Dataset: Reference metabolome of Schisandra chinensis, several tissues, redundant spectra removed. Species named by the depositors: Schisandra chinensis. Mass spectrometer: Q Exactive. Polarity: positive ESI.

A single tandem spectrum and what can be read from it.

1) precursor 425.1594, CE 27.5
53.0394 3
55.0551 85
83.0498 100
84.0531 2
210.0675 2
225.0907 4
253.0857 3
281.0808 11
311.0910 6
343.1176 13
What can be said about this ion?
Tentative composition C24H25O7+. Confidence 0.81.
Peaks: 55.0551 C4H7+ | 83.0498 C5H7O+ | 281.0808 C17H13O4+ (C7H12O3 lost) | 311.0910 C18H15O5+ (C6H10O2 lost) | 343.1176 C19H19O6+ (C5H6O lost)
